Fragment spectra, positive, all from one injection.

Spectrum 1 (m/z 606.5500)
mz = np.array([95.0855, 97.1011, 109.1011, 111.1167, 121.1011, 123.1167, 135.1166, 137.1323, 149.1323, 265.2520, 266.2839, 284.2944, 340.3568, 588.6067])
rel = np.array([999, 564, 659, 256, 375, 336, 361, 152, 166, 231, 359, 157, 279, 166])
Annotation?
Low-mass fragments fit 149.1323 C11H17+, 137.1323 C10H17+, 135.1166 C10H15+, 123.1167 C9H15+, 121.1011 C9H13+, 111.1167 C8H15+, 109.1011 C8H13+, 97.1011 C7H13+, 95.0855 C7H11+. Elutes at 58.8 min.

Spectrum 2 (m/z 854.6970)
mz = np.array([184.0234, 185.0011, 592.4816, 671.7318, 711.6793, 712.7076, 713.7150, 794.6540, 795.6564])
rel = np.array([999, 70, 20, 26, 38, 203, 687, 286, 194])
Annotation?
Ion formula probably C50H97NO7P+. This scan alone may not settle the call. Elutes at 58.1 min.

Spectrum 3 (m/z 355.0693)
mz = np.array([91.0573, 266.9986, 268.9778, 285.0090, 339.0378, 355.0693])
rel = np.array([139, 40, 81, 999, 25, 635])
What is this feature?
Reads as siloxane background ion. Elutes at 59.3 min.

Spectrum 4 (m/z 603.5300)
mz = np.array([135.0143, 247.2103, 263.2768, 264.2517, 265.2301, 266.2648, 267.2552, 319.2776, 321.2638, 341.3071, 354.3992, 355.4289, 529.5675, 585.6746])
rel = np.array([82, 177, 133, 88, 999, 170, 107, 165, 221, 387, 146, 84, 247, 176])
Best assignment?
The ion is C39H71O4+. This scan alone may not settle the call. Elutes at 59.6 min.

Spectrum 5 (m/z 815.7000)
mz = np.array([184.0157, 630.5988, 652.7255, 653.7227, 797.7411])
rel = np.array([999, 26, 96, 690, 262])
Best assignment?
Ion formula probably C47H96N2O6P+. Elutes at 59.1 min.
Peaks:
m/z 184.0157 C7H7NO3P+

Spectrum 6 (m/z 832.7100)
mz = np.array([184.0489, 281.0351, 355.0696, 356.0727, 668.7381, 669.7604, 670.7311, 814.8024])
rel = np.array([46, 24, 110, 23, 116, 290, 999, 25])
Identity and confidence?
Ion formula probably C48H96NO9+. What was isolated is the M+2 isotope of that ion. Elutes at 58.2 min.

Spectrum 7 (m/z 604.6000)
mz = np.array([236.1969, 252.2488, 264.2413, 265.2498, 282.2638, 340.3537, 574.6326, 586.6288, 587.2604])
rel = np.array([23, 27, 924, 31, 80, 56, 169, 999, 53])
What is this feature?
Ion formula probably C40H78NO2+. This scan alone may not settle the call. Some main peaks are unassigned, so the spectrum may be mixed. Elutes at 58.0 min.

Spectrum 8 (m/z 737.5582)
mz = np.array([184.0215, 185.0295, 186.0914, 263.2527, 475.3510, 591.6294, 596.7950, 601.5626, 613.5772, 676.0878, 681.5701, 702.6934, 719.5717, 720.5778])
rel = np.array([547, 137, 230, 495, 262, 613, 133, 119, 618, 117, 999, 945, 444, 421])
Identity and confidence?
Ion formula probably C42H78N2O6P+. This scan alone may not settle the call. Some main peaks are unassigned, so the spectrum may be mixed. Elutes at 58.9 min.

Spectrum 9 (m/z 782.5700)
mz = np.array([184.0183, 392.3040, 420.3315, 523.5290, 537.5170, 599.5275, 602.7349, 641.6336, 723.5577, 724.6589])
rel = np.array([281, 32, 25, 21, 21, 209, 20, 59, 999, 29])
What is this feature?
Ion formula probably C42H82NNaO8P+. This scan alone may not settle the call. Elutes at 58.6 min.

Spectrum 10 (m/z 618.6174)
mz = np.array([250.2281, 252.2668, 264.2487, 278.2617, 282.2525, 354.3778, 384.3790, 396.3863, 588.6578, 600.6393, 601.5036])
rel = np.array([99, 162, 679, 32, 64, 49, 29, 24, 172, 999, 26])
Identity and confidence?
The ion is C41H80NO2+. This scan alone may not settle the call. Some main peaks are unassigned, so the spectrum may be mixed. Elutes at 59.5 min.

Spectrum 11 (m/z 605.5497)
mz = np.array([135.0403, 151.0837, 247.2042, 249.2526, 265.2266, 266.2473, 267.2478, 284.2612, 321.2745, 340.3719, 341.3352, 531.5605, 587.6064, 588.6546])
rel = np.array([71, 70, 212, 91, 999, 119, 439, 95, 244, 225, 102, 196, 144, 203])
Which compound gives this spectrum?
The ion is C39H73O4+. This scan alone may not settle the call. Some main peaks are unassigned, so the spectrum may be mixed. Elutes at 59.4 min.

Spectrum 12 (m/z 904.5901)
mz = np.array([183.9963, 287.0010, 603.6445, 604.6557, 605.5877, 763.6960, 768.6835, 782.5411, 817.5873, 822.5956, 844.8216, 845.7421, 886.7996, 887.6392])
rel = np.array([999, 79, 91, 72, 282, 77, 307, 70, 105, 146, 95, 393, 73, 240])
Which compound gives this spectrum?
Ion formula probably C47H87NO13P+. This scan alone may not settle the call. Elutes at 59.4 min.

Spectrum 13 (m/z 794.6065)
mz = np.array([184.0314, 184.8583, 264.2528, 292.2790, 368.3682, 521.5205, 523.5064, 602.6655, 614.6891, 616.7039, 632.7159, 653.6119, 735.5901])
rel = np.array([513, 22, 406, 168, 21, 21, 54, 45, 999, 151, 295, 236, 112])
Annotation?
The ion is C46H85NO7P+. This scan alone may not settle the call. Some main peaks are unassigned, so the spectrum may be mixed. Elutes at 58.4 min.

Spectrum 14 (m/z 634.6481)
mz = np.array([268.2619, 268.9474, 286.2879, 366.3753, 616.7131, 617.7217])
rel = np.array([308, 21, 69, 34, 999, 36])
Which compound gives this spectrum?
Ion formula probably C42H84NO2+. This scan alone may not settle the call. Some main peaks are unassigned, so the spectrum may be mixed. Elutes at 59.7 min.

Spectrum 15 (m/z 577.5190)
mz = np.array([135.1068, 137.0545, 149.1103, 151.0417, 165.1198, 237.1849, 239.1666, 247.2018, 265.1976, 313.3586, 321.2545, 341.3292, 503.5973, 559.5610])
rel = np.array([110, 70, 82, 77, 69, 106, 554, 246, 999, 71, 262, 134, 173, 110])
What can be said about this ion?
The ion is C37H69O4+. This scan alone may not settle the call. Elutes at 58.7 min.

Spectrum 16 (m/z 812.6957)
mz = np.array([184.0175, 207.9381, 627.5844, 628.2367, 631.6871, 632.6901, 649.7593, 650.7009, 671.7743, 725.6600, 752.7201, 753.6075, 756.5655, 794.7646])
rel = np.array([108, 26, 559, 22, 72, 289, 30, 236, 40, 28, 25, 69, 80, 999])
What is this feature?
Ion formula probably C48H94NO8+. Some main peaks are unassigned, so the spectrum may be mixed. Elutes at 58.1 min.

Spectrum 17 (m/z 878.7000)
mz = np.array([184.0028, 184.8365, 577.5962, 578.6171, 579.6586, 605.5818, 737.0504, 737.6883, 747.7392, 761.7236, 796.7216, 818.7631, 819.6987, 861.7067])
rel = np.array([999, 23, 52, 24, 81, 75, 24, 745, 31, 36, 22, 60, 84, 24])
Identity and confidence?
Ion formula probably C52H97NO7P+. Elutes at 59.0 min.
Peaks:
m/z 819.6987 C51H96O5P+ (loss of CHNO2)

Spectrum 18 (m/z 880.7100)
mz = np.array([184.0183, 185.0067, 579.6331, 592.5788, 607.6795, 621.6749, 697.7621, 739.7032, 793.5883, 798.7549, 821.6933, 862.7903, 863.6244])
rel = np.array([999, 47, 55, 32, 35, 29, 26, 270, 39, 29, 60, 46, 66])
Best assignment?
Ion formula probably C52H99NO7P+. Elutes at 58.9 min.

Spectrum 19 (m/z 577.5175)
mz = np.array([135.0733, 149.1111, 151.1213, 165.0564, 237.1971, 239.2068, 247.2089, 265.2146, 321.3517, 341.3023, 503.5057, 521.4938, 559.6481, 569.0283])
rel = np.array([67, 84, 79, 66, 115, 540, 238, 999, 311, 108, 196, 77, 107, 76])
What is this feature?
Ion formula probably C37H69O4+. Elutes at 59.7 min.
Peaks:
m/z 521.4938 C34H65O3+ (loss of C3H4O)
m/z 321.3517 C23H45+
m/z 265.2146 C17H29O2+

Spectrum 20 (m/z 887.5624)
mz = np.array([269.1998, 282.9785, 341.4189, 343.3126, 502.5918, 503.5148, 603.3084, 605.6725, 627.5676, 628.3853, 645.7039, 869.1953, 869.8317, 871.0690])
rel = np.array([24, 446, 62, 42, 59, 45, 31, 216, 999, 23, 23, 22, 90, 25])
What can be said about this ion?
Likely formula C47H83O13P ([M+H]+, ion C47H84O13P+). This scan alone may not settle the call. Elutes at 59.0 min.
Peaks:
m/z 627.5676 C42H75O3+

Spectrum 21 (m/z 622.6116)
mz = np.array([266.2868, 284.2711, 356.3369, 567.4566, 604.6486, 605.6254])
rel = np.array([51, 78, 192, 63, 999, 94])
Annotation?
The ion is C40H80NO3+. This scan alone may not settle the call. Elutes at 58.1 min.

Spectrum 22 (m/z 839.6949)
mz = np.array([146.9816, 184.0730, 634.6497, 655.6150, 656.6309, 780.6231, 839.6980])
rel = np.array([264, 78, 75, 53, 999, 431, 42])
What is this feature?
Likely formula C47H97N2O6P ([M+Na]+, ion C47H97N2NaO6P+). Likely class: Sphingolipids. Elutes at 59.2 min.
Peaks:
m/z 839.6980 precursor
m/z 780.6231 C44H88NNaO6P+ (loss of C3H9N)
m/z 634.6497 C42H84NO2+
m/z 146.9816 C2H5NaO4P+

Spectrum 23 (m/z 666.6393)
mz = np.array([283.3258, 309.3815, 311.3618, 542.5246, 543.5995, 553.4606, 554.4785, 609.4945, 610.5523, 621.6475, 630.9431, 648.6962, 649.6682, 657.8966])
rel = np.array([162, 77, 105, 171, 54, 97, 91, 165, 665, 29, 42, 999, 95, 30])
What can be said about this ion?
Ion formula probably C42H84NO4+. Some main peaks are unassigned, so the spectrum may be mixed. Elutes at 59.4 min.

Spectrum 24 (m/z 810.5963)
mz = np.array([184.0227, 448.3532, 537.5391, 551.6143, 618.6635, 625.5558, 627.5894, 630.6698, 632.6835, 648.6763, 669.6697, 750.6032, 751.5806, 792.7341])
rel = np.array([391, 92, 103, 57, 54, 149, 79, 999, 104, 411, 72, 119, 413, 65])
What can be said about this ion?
Ion formula probably C44H86NNaO8P+. Some main peaks are unassigned, so the spectrum may be mixed. Elutes at 58.9 min.

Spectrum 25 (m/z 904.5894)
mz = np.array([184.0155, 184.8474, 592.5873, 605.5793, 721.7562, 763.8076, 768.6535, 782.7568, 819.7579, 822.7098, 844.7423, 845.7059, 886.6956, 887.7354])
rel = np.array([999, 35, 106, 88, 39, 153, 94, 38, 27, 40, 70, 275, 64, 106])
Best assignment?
Ion formula probably C47H87NO13P+. Elutes at 58.3 min.
Peaks:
m/z 184.0155 C7H7NO3P+

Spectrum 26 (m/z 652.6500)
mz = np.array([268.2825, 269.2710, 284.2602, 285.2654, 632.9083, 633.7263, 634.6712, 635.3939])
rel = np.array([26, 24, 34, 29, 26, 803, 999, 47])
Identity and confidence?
Ion formula probably C42H84NO3+. What was isolated is the M+2 isotope of that ion. Elutes at 58.5 min.

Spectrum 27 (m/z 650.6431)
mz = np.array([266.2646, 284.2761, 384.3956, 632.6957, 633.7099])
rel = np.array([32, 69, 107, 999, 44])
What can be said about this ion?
The ion is C42H84NO3+. This scan alone may not settle the call. Some main peaks are unassigned, so the spectrum may be mixed. Elutes at 58.3 min.

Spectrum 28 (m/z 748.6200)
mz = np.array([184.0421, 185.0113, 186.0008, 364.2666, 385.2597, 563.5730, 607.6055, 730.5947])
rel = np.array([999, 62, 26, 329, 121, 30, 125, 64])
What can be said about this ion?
Ion formula probably C42H87NO7P+. This scan alone may not settle the call. Elutes at 58.9 min.

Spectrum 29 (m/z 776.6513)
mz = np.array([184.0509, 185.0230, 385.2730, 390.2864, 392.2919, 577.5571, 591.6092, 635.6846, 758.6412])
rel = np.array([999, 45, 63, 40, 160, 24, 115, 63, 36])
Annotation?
The ion is C44H91NO7P+. Elutes at 59.3 min.

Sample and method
Species: Homo sapiens
MS platform: LTQ Orbitrap Velos
Preparation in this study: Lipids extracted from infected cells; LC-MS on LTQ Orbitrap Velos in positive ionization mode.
Treatment: icSARS-CoV infection
Dose: MOI 5
Material: cells
Strain: 2B4
Time: 36 h post-infection
Method: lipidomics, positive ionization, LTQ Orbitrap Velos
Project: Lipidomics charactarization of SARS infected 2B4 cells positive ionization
Tags: proteomics
